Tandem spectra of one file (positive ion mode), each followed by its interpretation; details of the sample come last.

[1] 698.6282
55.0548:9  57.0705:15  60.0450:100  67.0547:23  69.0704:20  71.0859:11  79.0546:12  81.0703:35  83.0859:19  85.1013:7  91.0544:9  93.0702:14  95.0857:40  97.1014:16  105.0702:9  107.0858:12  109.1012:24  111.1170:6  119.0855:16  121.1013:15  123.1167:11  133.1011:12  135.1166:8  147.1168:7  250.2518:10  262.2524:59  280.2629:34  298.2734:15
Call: Fragments with one fitting formula: 147.1168 C11H15+, 123.1167 C9H15+, 119.0855 C9H11+, 111.1170 C8H15+, 109.1012 C8H13+, 107.0858 C8H11+, 105.0702 C8H9+, 97.1014 C7H13+, 95.0857 C7H11+, 93.0702 C7H9+, 91.0544 C7H7+, 85.1013 C6H13+, 83.0859 C6H11+, 81.0703 C6H9+, 79.0546 C6H7+, 71.0859 C5H11+, 69.0704 C5H9+, 67.0547 C5H7+, 60.0450 C2H6NO+. No formula scored well. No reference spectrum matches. tR 469 s.

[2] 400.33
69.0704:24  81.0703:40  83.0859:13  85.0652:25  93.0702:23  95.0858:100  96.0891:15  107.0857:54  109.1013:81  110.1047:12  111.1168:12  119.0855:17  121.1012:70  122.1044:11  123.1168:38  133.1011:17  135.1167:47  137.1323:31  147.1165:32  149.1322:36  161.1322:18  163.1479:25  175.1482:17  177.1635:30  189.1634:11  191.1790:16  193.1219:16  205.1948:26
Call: Best ion formula, uncertain: C27H43O2+. What was isolated is the M+1 isotope of that ion. (p = 0.64). tR 462 s.

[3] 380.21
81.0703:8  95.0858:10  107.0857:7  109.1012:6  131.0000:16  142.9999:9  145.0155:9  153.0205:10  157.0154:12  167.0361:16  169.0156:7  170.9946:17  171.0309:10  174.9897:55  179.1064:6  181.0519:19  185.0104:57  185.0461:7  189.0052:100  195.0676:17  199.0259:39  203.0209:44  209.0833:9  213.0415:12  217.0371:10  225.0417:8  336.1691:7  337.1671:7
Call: Reads as metal adduct ion. (p = 0.54). tR 468 s.

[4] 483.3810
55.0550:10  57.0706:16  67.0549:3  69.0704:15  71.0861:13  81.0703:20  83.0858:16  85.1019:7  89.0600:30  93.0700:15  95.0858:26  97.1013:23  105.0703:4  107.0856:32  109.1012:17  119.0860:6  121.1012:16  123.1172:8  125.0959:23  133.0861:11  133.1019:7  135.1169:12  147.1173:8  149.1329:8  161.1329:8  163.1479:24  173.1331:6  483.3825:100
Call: Fragments with one fitting formula: 173.1331 C13H17+, 163.1479 C12H19+, 161.1329 C12H17+, 149.1329 C11H17+, 147.1173 C11H15+, 125.0959 C8H13O+, 123.1172 C9H15+, 119.0860 C9H11+, 109.1012 C8H13+, 107.0856 C8H11+, 105.0703 C8H9+, 97.1013 C7H13+, 95.0858 C7H11+, 93.0700 C7H9+, 89.0600 C4H9O2+, 83.0858 C6H11+, 81.0703 C6H9+, 71.0861 C5H11+, 69.0704 C5H9+. No formula scored well. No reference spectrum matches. tR 469 s.

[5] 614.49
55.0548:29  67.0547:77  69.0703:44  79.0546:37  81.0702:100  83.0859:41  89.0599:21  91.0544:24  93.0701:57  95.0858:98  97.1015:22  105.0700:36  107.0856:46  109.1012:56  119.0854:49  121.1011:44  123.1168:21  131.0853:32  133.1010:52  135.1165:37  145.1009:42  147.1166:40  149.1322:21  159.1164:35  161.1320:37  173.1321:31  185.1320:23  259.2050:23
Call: Fragments with one fitting formula: 173.1321 C13H17+, 149.1322 C11H17+, 147.1166 C11H15+, 145.1009 C11H13+, 131.0853 C10H11+, 123.1168 C9H15+, 119.0854 C9H11+, 109.1012 C8H13+, 107.0856 C8H11+, 105.0700 C8H9+, 97.1015 C7H13+, 95.0858 C7H11+, 93.0701 C7H9+, 91.0544 C7H7+, 89.0599 C4H9O2+, 83.0859 C6H11+, 81.0702 C6H9+, 79.0546 C6H7+, 69.0703 C5H9+, 67.0547 C5H7+. No formula scored well. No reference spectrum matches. tR 468 s.

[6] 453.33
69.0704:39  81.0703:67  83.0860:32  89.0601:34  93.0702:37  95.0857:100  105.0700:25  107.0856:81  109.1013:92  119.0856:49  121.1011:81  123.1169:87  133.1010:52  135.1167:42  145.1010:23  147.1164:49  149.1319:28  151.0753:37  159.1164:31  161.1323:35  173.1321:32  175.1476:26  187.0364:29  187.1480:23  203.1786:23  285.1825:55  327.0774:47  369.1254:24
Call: Fragments with one fitting formula: 161.1323 C12H17+, 145.1010 C11H13+, 123.1169 C9H15+, 119.0856 C9H11+, 109.1013 C8H13+, 107.0856 C8H11+, 105.0700 C8H9+, 95.0857 C7H11+, 93.0702 C7H9+, 89.0601 C4H9O2+, 83.0860 C6H11+, 81.0703 C6H9+, 69.0704 C5H9+. No formula scored well. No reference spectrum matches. tR 470 s.

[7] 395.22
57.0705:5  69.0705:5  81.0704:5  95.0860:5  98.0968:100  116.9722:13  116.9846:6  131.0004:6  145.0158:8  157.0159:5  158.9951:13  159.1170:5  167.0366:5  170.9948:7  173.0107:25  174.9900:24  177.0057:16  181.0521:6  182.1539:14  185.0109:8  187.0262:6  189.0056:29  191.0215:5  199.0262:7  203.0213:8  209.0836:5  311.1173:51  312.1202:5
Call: Fragments with one fitting formula: 98.0968 C6H12N+, 69.0705 C5H9+. No formula scored well. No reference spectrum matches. tR 464 s.

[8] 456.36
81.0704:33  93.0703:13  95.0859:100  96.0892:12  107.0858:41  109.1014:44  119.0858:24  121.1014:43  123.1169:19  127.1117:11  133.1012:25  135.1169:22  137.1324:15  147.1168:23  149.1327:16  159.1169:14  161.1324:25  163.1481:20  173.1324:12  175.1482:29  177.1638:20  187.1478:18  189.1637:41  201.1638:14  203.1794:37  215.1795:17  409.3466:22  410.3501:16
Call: Fragments with one fitting formula: 173.1324 C13H17+, 163.1481 C12H19+, 161.1324 C12H17+, 159.1169 C12H15+, 149.1327 C11H17+, 147.1168 C11H15+, 137.1324 C10H17+, 127.1117 C8H15O+, 123.1169 C9H15+, 119.0858 C9H11+, 109.1014 C8H13+, 107.0858 C8H11+, 95.0859 C7H11+, 93.0703 C7H9+, 81.0704 C6H9+. No formula scored well. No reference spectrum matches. tR 467 s.

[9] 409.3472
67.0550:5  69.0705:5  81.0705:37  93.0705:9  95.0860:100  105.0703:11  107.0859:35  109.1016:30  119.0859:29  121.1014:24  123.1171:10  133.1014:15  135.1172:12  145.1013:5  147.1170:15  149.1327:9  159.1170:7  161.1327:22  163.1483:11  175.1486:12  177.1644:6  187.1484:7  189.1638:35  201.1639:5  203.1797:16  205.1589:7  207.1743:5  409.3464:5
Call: Fragments with one fitting formula: 163.1483 C12H19+, 161.1327 C12H17+, 159.1170 C12H15+, 149.1327 C11H17+, 147.1170 C11H15+, 123.1171 C9H15+, 119.0859 C9H11+, 109.1016 C8H13+, 107.0859 C8H11+, 105.0703 C8H9+, 95.0860 C7H11+, 93.0705 C7H9+, 81.0705 C6H9+. No formula scored well. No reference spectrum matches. tR 467 s.

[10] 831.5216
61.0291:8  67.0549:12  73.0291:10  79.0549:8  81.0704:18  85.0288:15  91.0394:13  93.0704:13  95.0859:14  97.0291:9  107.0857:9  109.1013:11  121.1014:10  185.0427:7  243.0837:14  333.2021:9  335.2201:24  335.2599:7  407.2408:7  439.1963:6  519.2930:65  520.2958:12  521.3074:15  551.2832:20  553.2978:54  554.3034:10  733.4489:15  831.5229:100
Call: Fragments with one fitting formula: 109.1013 C8H13+, 107.0857 C8H11+, 95.0859 C7H11+, 93.0704 C7H9+, 91.0394 C3H7O3+, 85.0288 C4H5O2+, 81.0704 C6H9+. No formula scored well. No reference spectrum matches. tR 466 s.

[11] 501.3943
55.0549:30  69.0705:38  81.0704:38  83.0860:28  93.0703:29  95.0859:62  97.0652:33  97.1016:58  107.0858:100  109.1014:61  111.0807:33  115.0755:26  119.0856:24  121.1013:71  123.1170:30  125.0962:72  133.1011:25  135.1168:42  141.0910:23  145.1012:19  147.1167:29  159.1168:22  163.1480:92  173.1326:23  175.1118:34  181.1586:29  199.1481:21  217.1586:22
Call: Fragments with one fitting formula: 173.1326 C13H17+, 163.1480 C12H19+, 159.1168 C12H15+, 147.1167 C11H15+, 145.1012 C11H13+, 141.0910 C8H13O2+, 125.0962 C8H13O+, 123.1170 C9H15+, 119.0856 C9H11+, 115.0755 C6H11O2+, 111.0807 C7H11O+, 109.1014 C8H13+, 107.0858 C8H11+, 97.1016 C7H13+, 97.0652 C6H9O+, 95.0859 C7H11+, 93.0703 C7H9+, 83.0860 C6H11+, 81.0704 C6H9+. No formula scored well. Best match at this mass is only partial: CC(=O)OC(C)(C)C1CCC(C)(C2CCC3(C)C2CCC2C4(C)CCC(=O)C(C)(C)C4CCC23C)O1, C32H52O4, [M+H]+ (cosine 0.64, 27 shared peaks). tR 464 s.

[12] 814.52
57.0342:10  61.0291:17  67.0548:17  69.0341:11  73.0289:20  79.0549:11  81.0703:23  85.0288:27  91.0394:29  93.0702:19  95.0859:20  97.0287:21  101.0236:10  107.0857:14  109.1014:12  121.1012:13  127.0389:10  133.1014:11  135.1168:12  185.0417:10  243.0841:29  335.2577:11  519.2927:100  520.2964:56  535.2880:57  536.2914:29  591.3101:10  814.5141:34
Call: Fragments with one fitting formula: 127.0389 C6H7O3+, 109.1014 C8H13+, 107.0857 C8H11+, 101.0236 C4H5O3+, 97.0287 C5H5O2+, 95.0859 C7H11+, 93.0702 C7H9+, 91.0394 C3H7O3+, 85.0288 C4H5O2+, 81.0703 C6H9+, 73.0289 C3H5O2+, 69.0341 C4H5O+, 67.0548 C5H7+. No formula scored well. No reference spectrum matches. tR 472 s.

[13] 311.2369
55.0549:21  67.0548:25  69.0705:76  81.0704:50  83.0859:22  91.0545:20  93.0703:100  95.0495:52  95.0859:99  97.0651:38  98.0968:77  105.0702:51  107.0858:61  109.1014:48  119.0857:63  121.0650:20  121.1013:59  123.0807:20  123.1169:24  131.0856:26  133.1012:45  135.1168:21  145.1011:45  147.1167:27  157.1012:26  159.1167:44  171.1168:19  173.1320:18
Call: Fragments with one fitting formula: 171.1168 C13H15+, 159.1167 C12H15+, 157.1012 C12H13+, 147.1167 C11H15+, 145.1011 C11H13+, 131.0856 C10H11+, 123.1169 C9H15+, 123.0807 C8H11O+, 121.0650 C8H9O+, 119.0857 C9H11+, 109.1014 C8H13+, 107.0858 C8H11+, 105.0702 C8H9+, 98.0968 C6H12N+, 97.0651 C6H9O+, 95.0859 C7H11+, 95.0495 C6H7O+, 93.0703 C7H9+, 91.0545 C7H7+, 83.0859 C6H11+, 81.0704 C6H9+, 69.0705 C5H9+. No formula scored well. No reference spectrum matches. tR 471 s.

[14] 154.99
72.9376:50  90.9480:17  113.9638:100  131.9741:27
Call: Reads as inorganic or metal-containing ion. (p = 0.80). tR 469 s.

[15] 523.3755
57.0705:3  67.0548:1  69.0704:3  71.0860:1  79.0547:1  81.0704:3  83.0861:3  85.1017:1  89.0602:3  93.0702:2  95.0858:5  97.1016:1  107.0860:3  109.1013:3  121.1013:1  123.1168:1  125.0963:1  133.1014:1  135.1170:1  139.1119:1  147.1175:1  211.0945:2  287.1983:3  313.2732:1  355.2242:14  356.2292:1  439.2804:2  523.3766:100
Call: Fragments with one fitting formula: 147.1175 C11H15+, 139.1119 C9H15O+, 125.0963 C8H13O+, 123.1168 C9H15+, 109.1013 C8H13+, 107.0860 C8H11+, 97.1016 C7H13+, 95.0858 C7H11+, 93.0702 C7H9+, 89.0602 C4H9O2+, 85.1017 C6H13+, 83.0861 C6H11+, 81.0704 C6H9+, 79.0547 C6H7+, 71.0860 C5H11+, 69.0704 C5H9+, 67.0548 C5H7+. No formula scored well. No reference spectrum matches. tR 468 s.

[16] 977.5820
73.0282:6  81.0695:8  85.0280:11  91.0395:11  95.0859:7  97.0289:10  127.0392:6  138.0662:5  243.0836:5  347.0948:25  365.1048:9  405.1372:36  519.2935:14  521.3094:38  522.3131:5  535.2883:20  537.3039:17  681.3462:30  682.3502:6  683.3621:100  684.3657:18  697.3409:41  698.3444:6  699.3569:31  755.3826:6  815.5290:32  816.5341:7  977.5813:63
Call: Fragments with one fitting formula: 138.0662 C6H8N3O+, 127.0392 C6H7O3+, 97.0289 C5H5O2+, 95.0859 C7H11+, 91.0395 C3H7O3+, 85.0280 C4H5O2+, 81.0695 C6H9+, 73.0282 C3H5O2+. No formula scored well. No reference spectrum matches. tR 467 s.

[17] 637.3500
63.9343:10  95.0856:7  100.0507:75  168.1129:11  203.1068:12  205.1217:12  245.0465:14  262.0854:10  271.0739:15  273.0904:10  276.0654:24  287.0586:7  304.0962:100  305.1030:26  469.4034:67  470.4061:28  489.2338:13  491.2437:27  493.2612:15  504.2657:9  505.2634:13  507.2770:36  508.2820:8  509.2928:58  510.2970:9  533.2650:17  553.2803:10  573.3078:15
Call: Fragments with one fitting formula: 168.1129 C8H14N3O+, 100.0507 C3H6N3O+, 95.0856 C7H11+. No formula scored well. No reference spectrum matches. tR 466 s.

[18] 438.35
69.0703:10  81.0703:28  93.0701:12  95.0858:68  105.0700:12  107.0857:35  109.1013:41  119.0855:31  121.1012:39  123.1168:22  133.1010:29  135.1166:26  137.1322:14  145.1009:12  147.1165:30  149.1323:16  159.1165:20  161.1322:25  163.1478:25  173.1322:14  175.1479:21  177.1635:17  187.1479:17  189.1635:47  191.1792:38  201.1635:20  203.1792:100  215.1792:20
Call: Fragments with one fitting formula: 173.1322 C13H17+, 163.1478 C12H19+, 161.1322 C12H17+, 159.1165 C12H15+, 149.1323 C11H17+, 147.1165 C11H15+, 145.1009 C11H13+, 137.1322 C10H17+, 123.1168 C9H15+, 119.0855 C9H11+, 109.1013 C8H13+, 107.0857 C8H11+, 105.0700 C8H9+, 95.0858 C7H11+, 93.0701 C7H9+, 81.0703 C6H9+, 69.0703 C5H9+. No formula scored well. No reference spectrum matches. tR 467 s.

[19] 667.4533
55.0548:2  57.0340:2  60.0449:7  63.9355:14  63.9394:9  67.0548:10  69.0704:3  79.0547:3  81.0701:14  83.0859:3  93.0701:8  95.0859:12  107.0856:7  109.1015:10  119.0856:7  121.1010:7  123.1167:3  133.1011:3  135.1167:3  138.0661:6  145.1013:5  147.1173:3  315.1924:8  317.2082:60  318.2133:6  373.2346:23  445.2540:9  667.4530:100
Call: Fragments with one fitting formula: 145.1013 C11H13+, 138.0661 C6H8N3O+, 119.0856 C9H11+, 109.1015 C8H13+, 107.0856 C8H11+, 95.0859 C7H11+, 93.0701 C7H9+, 83.0859 C6H11+, 81.0701 C6H9+, 79.0547 C6H7+, 69.0704 C5H9+, 67.0548 C5H7+, 60.0449 C2H6NO+. No formula scored well. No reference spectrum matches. tR 469 s.

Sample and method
Organism: Euphorbiaceae
Instrument: Q-Exactive Plus
Preparation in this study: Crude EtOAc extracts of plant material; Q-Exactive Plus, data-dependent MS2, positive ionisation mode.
Extract: ethyl acetate
Setting: New Caledonia
Method: Q-Exactive Plus, ddMS2, positive mode
Material: plant crude extract
Data set: New Caledonian Euphorbiaceae part1
